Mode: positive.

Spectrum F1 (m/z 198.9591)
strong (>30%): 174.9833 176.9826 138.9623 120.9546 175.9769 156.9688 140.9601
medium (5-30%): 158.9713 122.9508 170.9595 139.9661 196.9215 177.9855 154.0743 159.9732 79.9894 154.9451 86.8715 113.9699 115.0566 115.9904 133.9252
Reads as inorganic or metal-containing ion. RT = 1.3 min

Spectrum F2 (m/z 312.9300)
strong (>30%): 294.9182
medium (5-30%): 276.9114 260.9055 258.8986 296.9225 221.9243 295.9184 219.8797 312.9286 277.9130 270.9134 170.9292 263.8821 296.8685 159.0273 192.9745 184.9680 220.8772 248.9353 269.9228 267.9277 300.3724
Reads as inorganic or metal-containing ion. RT = 1.4 min

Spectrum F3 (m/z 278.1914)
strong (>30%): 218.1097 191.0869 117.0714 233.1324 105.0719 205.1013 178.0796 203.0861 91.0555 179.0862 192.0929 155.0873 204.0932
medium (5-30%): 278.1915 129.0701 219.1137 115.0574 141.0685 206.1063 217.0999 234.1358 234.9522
Composition C20H24N+; not identified further. A better scan would help confirm this. RT = 1.5 min.
Assigned peaks: m/z 91.0555 C7H7+ | m/z 117.0714 C9H9+ | m/z 129.0701 C10H9+ | m/z 155.0873 C12H11+ | m/z 178.0796 C14H10+• | m/z 179.0862 C14H11+ (loss of C6H13N) | m/z 191.0869 C15H11+ (loss of C5H13N) | m/z 218.1097 C17H14+• | m/z 278.1915 precursor

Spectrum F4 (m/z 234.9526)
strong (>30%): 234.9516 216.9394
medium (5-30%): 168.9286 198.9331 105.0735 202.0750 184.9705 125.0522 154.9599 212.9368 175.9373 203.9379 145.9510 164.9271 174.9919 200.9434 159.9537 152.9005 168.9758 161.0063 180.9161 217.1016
Reads as inorganic or metal-containing ion. RT = 1.6 min

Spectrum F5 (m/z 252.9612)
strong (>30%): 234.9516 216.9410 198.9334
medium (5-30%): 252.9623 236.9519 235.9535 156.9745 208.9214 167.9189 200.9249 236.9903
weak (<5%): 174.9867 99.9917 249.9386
Reads as inorganic or metal-containing ion. RT = 1.7 min

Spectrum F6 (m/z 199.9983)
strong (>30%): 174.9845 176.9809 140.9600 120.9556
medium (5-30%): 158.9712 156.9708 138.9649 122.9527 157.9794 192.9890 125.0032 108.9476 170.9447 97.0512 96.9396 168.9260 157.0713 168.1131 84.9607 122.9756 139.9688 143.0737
Reads as inorganic or metal-containing ion. RT = 1.9 min

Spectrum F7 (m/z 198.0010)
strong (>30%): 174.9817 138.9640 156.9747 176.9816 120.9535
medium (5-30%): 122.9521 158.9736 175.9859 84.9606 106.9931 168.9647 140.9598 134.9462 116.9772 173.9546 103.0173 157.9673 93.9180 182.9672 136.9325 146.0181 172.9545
Reads as inorganic or metal-containing ion. RT = 2.1 min

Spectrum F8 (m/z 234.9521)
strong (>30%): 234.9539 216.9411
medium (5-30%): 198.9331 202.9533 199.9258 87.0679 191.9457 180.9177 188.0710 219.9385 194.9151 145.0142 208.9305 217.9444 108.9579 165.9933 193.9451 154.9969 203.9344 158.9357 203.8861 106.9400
Reads as inorganic or metal-containing ion. RT = 2.2 min

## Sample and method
Instrument: maXis
Run details: method: C18 reverse phase, positive ESI LC-MS/MS; run type: blank
MassIVE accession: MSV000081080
